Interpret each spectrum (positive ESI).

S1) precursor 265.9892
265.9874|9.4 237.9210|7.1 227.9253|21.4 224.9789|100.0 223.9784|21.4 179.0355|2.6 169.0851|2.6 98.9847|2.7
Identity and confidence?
Likely inorganic or metal-containing ion. Elutes at 2307 s.

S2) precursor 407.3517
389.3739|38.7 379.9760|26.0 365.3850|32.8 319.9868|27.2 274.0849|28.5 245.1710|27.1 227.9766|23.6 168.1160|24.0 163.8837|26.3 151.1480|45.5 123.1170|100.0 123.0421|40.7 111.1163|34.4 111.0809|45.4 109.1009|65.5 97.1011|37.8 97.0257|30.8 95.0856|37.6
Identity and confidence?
Best ion formula, uncertain: C26H47O3+. Elutes at 2314 s.
Peaks:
  95.0856 C7H11+
  97.1011 C7H13+
  109.1009 C8H13+
  111.0809 C7H11O+
  111.1163 C8H15+
  123.1170 C9H15+
  151.1480 C11H19+
Possible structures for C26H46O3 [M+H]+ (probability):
  24% 3-[(E)-docos-10-enyl]oxolane-2,5-dione, CCCCCCCCCCCC=CCCCCCCCCCC1CC(=O)OC1=O
  15% 3-[(E)-docos-1-enyl]oxolane-2,5-dione, CCCCCCCCCCCCCCCCCCCCC=CC1CC(=O)OC1=O
  4% 3-[(E)-docos-5-enyl]oxolane-2,5-dione, CCCCCCCCCCCCCCCCC=CCCCCC1CC(=O)OC1=O
  4% 3-[(E)-docos-13-enyl]oxolane-2,5-dione, CCCCCCCCC=CCCCCCCCCCCCCC1CC(=O)OC1=O
  3% 3-[(E)-docos-9-enyl]oxolane-2,5-dione, CCCCCCCCCCCCC=CCCCCCCCCC1CC(=O)OC1=O
  50% not listed

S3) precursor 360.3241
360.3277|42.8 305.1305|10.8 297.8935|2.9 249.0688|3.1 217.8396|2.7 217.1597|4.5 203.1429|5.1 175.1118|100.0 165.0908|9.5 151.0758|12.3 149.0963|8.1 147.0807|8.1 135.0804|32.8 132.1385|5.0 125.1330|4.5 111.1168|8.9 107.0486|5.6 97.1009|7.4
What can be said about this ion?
Best ion formula, uncertain: C24H42NO+. Elutes at 2317 s.
Peaks:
  97.1009 C7H13+
  107.0486 C7H7O+
  111.1168 C8H15+
  125.1330 C9H17+
  132.1385 C7H18NO+
  135.0804 C9H11O+
  147.0807 C10H11O+
  149.0963 C10H13O+
  175.1118 C12H15O+
  203.1429 C14H19O+
  360.3277 C24H42NO+ (precursor)

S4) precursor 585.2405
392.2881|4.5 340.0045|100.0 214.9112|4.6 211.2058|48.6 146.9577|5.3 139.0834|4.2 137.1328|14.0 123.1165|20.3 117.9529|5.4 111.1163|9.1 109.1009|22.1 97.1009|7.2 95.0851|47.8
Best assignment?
Fragments with one fitting formula: 137.1328 C10H17+, 123.1165 C9H15+, 111.1163 C8H15+, 109.1009 C8H13+, 97.1009 C7H13+, 95.0851 C7H11+. Elutes at 2319 s.

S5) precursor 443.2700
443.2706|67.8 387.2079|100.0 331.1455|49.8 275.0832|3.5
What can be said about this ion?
Best ion formula, uncertain: C27H40O3P+. Likely class: Benzene and substituted derivatives. Elutes at 2350 s.
Peaks:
  331.1455 C19H24O3P+
  387.2079 C23H32O3P+
  443.2706 C27H40O3P+ (precursor)

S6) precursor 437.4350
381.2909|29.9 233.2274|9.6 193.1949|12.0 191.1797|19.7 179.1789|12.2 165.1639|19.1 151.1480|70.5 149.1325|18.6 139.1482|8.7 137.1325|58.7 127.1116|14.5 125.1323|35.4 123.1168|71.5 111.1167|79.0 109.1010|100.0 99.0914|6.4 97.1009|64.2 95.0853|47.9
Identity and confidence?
C29H57O2+; most likely C29H56O2 as [M+H]+. No structure assigned. Elutes at 2358 s.
Peaks:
  95.0853 C7H11+
  97.1009 C7H13+
  109.1010 C8H13+
  111.1167 C8H15+
  123.1168 C9H15+
  125.1323 C9H17+
  127.1116 C8H15O+
  137.1325 C10H17+
  139.1482 C10H19+
  149.1325 C11H17+
  151.1480 C11H19+
  165.1639 C12H21+
  179.1789 C13H23+
  191.1797 C14H23+
  193.1949 C14H25+

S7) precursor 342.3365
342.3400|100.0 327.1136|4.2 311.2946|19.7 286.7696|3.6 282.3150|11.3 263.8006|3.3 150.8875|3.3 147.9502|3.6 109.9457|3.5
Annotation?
Candidate ion formulas, none certain: C21H44NO2+, score 0.35. Losses from the precursor: CH5N to 311.2946, C2H4O2 to 282.3150. Elutes at 2373 s.

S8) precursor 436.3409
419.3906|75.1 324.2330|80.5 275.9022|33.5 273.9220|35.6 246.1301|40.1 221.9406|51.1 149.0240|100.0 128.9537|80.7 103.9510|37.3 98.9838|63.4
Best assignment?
Best ion formula, uncertain: C26H46NO4+. A better scan would help confirm this. Elutes at 2375 s.

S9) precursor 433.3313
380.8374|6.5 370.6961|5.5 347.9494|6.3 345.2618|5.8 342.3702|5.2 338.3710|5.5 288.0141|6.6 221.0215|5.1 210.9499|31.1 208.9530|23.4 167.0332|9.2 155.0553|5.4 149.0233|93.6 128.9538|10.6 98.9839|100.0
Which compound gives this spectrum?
Best ion formula, uncertain: C27H45O4+. Elutes at 2376 s.

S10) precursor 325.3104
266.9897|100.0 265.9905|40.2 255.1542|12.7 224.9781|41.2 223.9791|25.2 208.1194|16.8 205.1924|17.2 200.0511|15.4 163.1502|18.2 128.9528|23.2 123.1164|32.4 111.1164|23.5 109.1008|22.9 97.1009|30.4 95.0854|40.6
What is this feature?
Best ion formula, uncertain: C21H41O2+. A better scan would help confirm this. Elutes at 2384 s.

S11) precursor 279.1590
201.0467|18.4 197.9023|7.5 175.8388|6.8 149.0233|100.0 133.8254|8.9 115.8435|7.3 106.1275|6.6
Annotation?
C16H23O4+; most likely C16H22O4 as [M+H]+. No structure assigned. Likely class: Benzene and substituted derivatives. Elutes at 2409 s.
Peaks:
  149.0233 C8H5O3+
Possible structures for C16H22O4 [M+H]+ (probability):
  30% Diisobutyl phthalate, CC(C)COC(=O)c1ccccc1C(=O)OCC(C)C
  6% Dibutyl phthalate, CCCCOC(=O)c1ccccc1C(=O)OCCCC
  6% Octyl hydrogen phthalate, CCCCCCCCOC(=O)c1ccccc1C(=O)O
  3% 2-Methyl butyl propyl phthalate, CCCOC(=O)c1ccccc1C(=O)OCC(C)CC
  55% not listed

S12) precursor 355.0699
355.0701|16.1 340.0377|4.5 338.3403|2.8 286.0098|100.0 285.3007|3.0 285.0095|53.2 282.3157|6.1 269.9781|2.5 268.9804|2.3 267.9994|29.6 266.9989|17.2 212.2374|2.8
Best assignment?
Likely siloxane background ion. A better scan would help confirm this. Elutes at 2411 s.

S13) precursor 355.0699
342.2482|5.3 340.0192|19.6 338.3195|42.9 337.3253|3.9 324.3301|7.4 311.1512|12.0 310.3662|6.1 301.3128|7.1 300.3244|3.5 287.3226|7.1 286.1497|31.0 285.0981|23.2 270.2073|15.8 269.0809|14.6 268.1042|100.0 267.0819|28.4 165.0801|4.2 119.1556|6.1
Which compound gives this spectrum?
Likely siloxane background ion. A better scan would help confirm this. Elutes at 2412 s.

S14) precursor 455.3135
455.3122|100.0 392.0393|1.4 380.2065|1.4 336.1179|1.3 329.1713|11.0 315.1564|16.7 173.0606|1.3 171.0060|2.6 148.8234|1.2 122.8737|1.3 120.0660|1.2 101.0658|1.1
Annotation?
C27H44NaO4+; most likely C27H44O4 as [M+Na]+. No structure assigned. Likely class: Benzene and substituted derivatives. A better scan would help confirm this. Elutes at 2413 s.
Peaks:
  315.1564 C17H24NaO4+
  329.1713 C18H26NaO4+
  455.3122 C27H44NaO4+ (precursor)
Possible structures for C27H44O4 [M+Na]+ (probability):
  30% 2-O-decyl 1-O-nonyl benzene-1,2-dicarboxylate, CCCCCCCCCCOC(=O)c1ccccc1C(=O)OCCCCCCCCC
  9% CC(C)CCCCCCCOC(=O)c1ccccc1C(=O)OCCCCCCC(C)C
  3% 1-O-decyl 2-O-(7-methyloctyl) benzene-1,2-dicarboxylate, CCCCCCCCCCOC(=O)c1ccccc1C(=O)OCCCCCCC(C)C
  58% not listed

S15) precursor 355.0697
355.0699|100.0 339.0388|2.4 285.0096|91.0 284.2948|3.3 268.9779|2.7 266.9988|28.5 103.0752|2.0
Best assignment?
Likely siloxane background ion. Elutes at 2430 s.

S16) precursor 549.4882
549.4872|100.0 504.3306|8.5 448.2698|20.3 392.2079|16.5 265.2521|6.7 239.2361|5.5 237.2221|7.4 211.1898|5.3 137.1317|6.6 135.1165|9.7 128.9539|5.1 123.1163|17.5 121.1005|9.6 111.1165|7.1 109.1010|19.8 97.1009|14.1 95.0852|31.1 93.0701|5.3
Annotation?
C35H65O4+; most likely C35H66O5 as [M+H-H2O]+. No structure assigned. Elutes at 2447 s.
Peaks:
  93.0701 C7H9+
  95.0852 C7H11+
  97.1009 C7H13+
  109.1010 C8H13+
  111.1165 C8H15+
  121.1005 C9H13+
  123.1163 C9H15+
  135.1165 C10H15+
  137.1317 C10H17+
  237.2221 C16H29O+
  239.2361 C16H31O+
  265.2521 C18H33O+
  549.4872 C35H65O4+ (precursor)

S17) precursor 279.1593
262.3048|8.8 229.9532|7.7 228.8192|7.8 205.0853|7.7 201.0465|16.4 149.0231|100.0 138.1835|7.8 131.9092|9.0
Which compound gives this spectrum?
Tentatively Dibutyl phthalate, CCCCOC(=O)c1ccccc1C(=O)OCCCC or a related isomer (C16H22O4, [M+H]+). Likely class: Benzene and substituted derivatives. Elutes at 2473 s.
Peaks:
  149.0231 C8H5O3+
  205.0853 C12H13O3+
Possible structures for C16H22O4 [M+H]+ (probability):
  54% Dibutyl phthalate, CCCCOC(=O)c1ccccc1C(=O)OCCCC
  8% Butyl isobutyl phthalate, CCCCOC(=O)c1ccccc1C(=O)OCC(C)C
  4% Diisobutyl phthalate, CC(C)COC(=O)c1ccccc1C(=O)OCC(C)C
  4% Octyl hydrogen phthalate, CCCCCCCCOC(=O)c1ccccc1C(=O)O
  30% not listed

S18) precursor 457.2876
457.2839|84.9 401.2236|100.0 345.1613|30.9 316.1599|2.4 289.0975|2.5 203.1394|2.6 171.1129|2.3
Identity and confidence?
C28H42O3P+; most likely C28H41O3P as [M+H]+. No structure assigned. Elutes at 2475 s.
Peaks:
  345.1613 C20H26O3P+
  401.2236 C24H34O3P+
  457.2839 C28H42O3P+ (precursor)
Possible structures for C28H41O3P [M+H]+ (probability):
  27% CC(C)(C)c1cc(C(C)(C)C)c2op(O)oc3c(C(C)(C)C)cc(C(C)(C)C)cc3c2c1
  73% not listed

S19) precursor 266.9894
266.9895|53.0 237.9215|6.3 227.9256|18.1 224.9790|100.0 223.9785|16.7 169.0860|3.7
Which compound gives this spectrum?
Likely inorganic or metal-containing ion. Elutes at 2476 s.

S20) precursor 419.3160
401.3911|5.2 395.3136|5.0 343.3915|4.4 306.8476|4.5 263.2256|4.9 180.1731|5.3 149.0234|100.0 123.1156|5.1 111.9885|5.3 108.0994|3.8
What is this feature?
C26H43O4+; most likely C26H42O4 as [M+H]+. No structure assigned. Likely class: Benzene and substituted derivatives. Elutes at 2482 s.
Peaks:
  149.0234 C8H5O3+
Possible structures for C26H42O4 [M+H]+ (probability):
  26% Diisononyl phthalate, CC(C)CCCCCCOC(=O)c1ccccc1C(=O)OCCCCCCC(C)C
  4% Octyl decyl phthalate, CCCCCCCCCCOC(=O)c1ccccc1C(=O)OCCCCCCCC
  3% 2-O-butan-2-yl 1-O-tetradecyl benzene-1,2-dicarboxylate, CCCCCCCCCCCCCCOC(=O)c1ccccc1C(=O)OC(C)CC
  3% 2-O-(5-methylhexyl) 1-O-undecyl benzene-1,2-dicarboxylate, CCCCCCCCCCCOC(=O)c1ccccc1C(=O)OCCCCC(C)C
  64% not listed

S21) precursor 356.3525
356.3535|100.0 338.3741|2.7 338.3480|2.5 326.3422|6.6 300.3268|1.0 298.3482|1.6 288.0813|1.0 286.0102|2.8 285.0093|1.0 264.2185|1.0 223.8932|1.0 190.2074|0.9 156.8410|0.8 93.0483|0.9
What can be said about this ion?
Best ion formula, uncertain: C22H46NO2+. Elutes at 2492 s.

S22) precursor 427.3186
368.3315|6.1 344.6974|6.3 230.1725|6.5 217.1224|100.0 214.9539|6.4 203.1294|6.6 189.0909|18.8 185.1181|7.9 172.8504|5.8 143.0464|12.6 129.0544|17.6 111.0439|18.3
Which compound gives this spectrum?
Best ion formula, uncertain: C26H44NaO3+. Elutes at 2509 s.
Peaks:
  111.0439 C6H7O2+
  129.0544 C6H9O3+
  143.0464 C8H8NaO+
  185.1181 C10H17O3+
  189.0909 C12H13O2+
  217.1224 C14H17O2+
Possible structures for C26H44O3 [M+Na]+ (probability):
  24% 1-(4-hydroxyphenyl)ethyl octadecanoate, CCCCCCCCCCCCCCCCCC(=O)OC(C)c1ccc(O)cc1
  76% not listed

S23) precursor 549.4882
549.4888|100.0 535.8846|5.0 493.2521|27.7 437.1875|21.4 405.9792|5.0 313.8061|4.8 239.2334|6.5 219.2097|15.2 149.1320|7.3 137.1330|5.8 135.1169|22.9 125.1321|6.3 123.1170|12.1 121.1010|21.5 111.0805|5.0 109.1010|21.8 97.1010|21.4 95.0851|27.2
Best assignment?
Best ion formula, uncertain: C35H65O4+. Elutes at 2530 s.
Peaks:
  95.0851 C7H11+
  97.1010 C7H13+
  109.1010 C8H13+
  111.0805 C7H11O+
  121.1010 C9H13+
  123.1170 C9H15+
  125.1321 C9H17+
  135.1169 C10H15+
  137.1330 C10H17+
  149.1320 C11H17+
  219.2097 C16H27+
  549.4888 C35H65O4+ (precursor)

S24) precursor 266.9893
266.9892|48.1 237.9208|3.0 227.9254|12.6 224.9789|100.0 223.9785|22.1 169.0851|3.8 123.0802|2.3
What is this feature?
Likely inorganic or metal-containing ion. Elutes at 2566 s.

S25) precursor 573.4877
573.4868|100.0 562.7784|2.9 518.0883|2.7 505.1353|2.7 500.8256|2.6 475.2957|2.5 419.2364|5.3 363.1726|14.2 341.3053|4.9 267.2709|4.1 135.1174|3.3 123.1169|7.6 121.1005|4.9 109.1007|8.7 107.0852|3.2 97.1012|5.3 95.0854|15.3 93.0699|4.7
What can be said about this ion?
Best ion formula, uncertain: C37H65O4+. Elutes at 2575 s.
Peaks:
  93.0699 C7H9+
  95.0854 C7H11+
  97.1012 C7H13+
  107.0852 C8H11+
  109.1007 C8H13+
  121.1005 C9H13+
  123.1169 C9H15+
  135.1174 C10H15+
  341.3053 C21H41O3+
  573.4868 C37H65O4+ (precursor)

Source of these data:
Species: Homo sapiens
MS platform: LTQ Orbitrap Velos
Preparation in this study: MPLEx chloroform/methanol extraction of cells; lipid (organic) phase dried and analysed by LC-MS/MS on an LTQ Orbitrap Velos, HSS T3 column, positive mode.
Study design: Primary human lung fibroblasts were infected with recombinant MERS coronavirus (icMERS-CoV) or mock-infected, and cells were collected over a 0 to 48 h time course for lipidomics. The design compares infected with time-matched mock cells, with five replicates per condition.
Time: 0 h
Method: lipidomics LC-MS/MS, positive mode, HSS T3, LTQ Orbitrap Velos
Material: primary lung fibroblasts
Treatment: mock infection (no virus)
Study: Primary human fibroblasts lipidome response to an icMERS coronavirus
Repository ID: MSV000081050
